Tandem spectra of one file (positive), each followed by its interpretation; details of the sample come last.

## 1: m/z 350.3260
89.0611:30 91.0742:30[C4H11O2+] 121.1020:29[C9H13+] 123.1187:23 133.0855:58 135.1171:24[C10H15+] 151.0957:100[C6H15O4+ loss of C13H29N] 152.0979:26 163.0970:30[C7H15O4+ loss of C12H29N] 169.1617:33 271.2556:26 331.1913:27 333.2980:94[C19H41O4+ loss of NH3] 334.2997:57
Call: Likely 2-[2-(2-tridecoxyethoxy)ethoxy]ethanol, CCCCCCCCCCCCCOCCOCCOCCO or a close isomer (C19H40O4, [M+NH4]+). (p = 0.72). RT = 7.1 min.
Possible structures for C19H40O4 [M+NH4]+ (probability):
- 2-[2-(2-tridecoxyethoxy)ethoxy]ethanol, CCCCCCCCCCCCCOCCOCCOCCO, p=0.72
- other, p=0.28

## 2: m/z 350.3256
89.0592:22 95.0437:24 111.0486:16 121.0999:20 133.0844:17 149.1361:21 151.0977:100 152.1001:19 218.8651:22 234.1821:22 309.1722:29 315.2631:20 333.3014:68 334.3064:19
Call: Best ion formula, uncertain: C19H44NO4+. RT = 7.1 min

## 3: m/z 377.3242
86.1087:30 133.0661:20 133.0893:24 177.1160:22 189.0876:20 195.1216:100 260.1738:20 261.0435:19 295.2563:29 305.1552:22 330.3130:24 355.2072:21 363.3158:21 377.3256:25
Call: Best ion formula, uncertain: C21H45O5+. A better scan would help confirm this. RT = 7.2 min

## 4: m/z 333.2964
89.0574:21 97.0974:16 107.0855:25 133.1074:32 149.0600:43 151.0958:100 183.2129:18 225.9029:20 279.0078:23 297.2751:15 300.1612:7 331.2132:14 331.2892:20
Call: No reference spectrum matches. Formula: undetermined. Mass differences fit 2 H2O to 297.2751. Fragments with one fitting formula: 107.0855 C8H11+. RT = 7.2 min

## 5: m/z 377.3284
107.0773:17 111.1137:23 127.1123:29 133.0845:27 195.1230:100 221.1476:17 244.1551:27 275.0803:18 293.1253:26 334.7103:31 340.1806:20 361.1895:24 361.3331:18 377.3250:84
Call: Best ion formula, uncertain: C21H45O5+. A better scan would help confirm this. RT = 7.2 min

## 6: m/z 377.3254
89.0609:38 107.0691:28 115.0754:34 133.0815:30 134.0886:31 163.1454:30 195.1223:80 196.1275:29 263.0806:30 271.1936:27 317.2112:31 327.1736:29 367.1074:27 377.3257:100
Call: Best ion formula, uncertain: C21H45O5+. A better scan would help confirm this. Much of the strong signal is not assigned to this ion. RT = 7.2 min

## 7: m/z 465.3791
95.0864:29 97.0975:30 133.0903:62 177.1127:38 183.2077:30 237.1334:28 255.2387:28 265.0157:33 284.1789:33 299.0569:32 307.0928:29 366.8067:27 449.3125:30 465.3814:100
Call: Best ion formula, uncertain: C25H53O7+. Much of the strong signal is not assigned to this ion. RT = 7.3 min

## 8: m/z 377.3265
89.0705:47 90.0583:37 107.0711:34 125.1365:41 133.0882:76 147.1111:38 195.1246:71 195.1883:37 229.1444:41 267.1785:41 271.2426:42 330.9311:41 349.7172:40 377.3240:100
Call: Ion formula C21H45O5+; adduct and structure open. A better scan would help confirm this. Much of the strong signal is not assigned to this ion. RT = 7.3 min

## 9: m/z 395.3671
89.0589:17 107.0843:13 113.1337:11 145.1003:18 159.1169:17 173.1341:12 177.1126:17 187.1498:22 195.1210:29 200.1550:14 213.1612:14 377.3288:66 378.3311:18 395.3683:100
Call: Best ion formula, uncertain: C29H47+. A better scan would help confirm this. RT = 7.3 min

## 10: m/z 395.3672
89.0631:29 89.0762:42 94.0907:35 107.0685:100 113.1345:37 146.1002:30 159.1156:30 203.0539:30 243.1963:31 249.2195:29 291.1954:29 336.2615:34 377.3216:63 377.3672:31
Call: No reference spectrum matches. Formula: undetermined. RT = 7.3 min

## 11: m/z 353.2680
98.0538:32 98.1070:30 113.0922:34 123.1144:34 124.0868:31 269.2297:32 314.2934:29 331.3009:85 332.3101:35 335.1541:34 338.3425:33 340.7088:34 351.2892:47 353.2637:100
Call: Best ion formula, uncertain: C19H38NaO4+. This ion alone may not settle the call. Much of the strong signal is not assigned to this ion. RT = 7.4 min

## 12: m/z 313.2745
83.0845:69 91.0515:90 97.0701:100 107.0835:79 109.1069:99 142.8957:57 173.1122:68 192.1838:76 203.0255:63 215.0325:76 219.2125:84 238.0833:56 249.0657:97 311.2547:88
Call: Best ion formula, uncertain: C19H37O3+. A better scan would help confirm this. Much of the strong signal is not assigned to this ion. RT = 7.4 min

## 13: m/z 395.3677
99.1198:7 107.0859:8[C8H11+] 111.1174:10[C8H15+] 133.1020:9[C10H13+] 145.1003:31[C11H13+] 147.1172:14[C11H15+] 149.1314:7[C11H17+] 159.1164:8[C12H15+] 161.1349:5 199.1465:5[C15H19+ loss of C14H28] 227.1854:7 289.2867:6[C21H37+ loss of C8H10] 327.3034:6[C24H39+ loss of C5H8] 395.3678:100[C29H47+ precursor]
Call: Best ion formula, uncertain: C29H47+. Likely class: Steroids and steroid derivatives. (p = 0.81). RT = 7.4 min

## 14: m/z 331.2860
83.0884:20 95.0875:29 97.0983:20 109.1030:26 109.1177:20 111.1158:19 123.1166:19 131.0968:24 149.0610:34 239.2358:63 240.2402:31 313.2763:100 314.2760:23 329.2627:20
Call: Ion formula C19H39O4+; adduct and structure open. Much of the strong signal is not assigned to this ion. RT = 7.4 min

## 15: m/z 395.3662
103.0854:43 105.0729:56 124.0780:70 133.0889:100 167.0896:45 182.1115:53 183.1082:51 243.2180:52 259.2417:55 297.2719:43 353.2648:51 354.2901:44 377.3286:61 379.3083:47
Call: Best ion formula, uncertain: C29H47+. A better scan would help confirm this. Much of the strong signal is not assigned to this ion. RT = 7.5 min

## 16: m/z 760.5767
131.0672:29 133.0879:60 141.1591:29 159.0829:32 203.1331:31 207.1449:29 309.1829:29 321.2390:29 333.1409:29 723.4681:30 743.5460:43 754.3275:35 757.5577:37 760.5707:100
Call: Best ion formula, uncertain: C38H82NO13+. The call may need more than this one scan. RT = 7.5 min

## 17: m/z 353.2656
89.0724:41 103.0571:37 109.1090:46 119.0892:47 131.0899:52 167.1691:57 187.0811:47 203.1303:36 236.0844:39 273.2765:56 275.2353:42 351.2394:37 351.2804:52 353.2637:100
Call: Best ion formula, uncertain: C19H38NaO4+. This ion alone may not settle the call. Much of the strong signal is not assigned to this ion. RT = 7.5 min

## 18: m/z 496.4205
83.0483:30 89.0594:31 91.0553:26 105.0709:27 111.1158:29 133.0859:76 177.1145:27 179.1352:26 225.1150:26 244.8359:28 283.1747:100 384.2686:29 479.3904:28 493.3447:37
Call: Best ion formula, uncertain: C26H58NO7+. RT = 7.5 min

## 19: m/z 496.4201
87.0428:5[C4H7O2+] 89.0585:22 133.0855:32 155.1806:9 177.1125:12 283.1781:18 285.2850:6 329.2982:10 435.3668:6[C24H51O6+ loss of C2H7NO] 479.2812:5 479.3948:100[C26H55O7+ loss of NH3] 480.3965:30 481.4049:6 496.4199:67[C26H58NO7+ precursor]
Call: Best ion formula, uncertain: C26H58NO7+. (p = 0.57). RT = 7.6 min.
Possible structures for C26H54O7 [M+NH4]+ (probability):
- 3,6,9,12,15,18-Hexaoxadotriacontan-1-ol, CCCCCCCCCCCCCCOCCOCCOCCOCCOCCOCCO, p=0.34
- other, p=0.66

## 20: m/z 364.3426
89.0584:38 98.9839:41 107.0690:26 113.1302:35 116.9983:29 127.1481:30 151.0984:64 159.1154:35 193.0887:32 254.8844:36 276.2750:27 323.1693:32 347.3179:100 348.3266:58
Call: Best ion formula, uncertain: C20H46NO4+. This ion alone may not settle the call. RT = 7.7 min

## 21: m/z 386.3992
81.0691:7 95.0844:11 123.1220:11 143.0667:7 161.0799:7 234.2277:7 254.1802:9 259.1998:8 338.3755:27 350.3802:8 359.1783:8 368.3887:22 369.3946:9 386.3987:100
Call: Best ion formula, uncertain: C24H52NO2+. RT = 7.7 min

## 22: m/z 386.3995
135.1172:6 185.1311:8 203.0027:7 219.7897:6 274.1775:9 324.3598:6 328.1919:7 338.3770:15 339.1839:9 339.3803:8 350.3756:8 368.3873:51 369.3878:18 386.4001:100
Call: Best ion formula, uncertain: C24H52NO2+. RT = 7.8 min

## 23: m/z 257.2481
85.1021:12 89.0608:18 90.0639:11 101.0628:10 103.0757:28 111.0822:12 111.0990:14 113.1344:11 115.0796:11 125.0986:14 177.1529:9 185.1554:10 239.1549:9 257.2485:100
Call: Best ion formula, uncertain: C16H33O2+. RT = 7.9 min

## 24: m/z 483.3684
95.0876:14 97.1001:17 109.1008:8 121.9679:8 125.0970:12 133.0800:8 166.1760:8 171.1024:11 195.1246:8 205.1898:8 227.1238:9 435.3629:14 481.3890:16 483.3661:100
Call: Best ion formula, uncertain: C28H51O6+. May be an in-source fragment. RT = 8.1 min

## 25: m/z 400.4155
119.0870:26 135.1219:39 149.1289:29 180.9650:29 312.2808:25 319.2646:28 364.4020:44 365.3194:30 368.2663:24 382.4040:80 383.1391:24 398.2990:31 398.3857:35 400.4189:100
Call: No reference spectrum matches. Formula: undetermined. Mass differences fit H2O to 382.4040. RT = 8.2 min

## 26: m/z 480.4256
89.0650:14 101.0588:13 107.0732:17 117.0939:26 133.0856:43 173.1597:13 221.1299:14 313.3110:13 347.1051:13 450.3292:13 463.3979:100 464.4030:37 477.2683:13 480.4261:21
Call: Ion formula C26H58NO6+; adduct and structure open. A better scan would help confirm this. RT = 8.3 min

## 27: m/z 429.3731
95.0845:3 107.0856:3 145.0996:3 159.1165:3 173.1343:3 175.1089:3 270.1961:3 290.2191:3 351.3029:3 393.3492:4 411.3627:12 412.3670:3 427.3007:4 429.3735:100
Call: Ion formula C29H49O2+; adduct and structure open. RT = 8.9 min

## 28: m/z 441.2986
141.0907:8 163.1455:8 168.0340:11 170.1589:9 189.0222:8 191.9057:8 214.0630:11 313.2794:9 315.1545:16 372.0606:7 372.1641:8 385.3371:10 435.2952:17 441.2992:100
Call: Best ion formula, uncertain: C26H42NaO4+. This ion alone may not settle the call. RT = 9.1 min

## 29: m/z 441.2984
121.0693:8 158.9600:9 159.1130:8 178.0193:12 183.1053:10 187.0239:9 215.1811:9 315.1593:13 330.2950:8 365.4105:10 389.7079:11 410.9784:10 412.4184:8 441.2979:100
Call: Best ion formula, uncertain: C26H42NaO4+. This ion alone may not settle the call. RT = 9.1 min

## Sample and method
Species named by the depositors: Homo sapiens
Mass spectrometer: maXis
Preparation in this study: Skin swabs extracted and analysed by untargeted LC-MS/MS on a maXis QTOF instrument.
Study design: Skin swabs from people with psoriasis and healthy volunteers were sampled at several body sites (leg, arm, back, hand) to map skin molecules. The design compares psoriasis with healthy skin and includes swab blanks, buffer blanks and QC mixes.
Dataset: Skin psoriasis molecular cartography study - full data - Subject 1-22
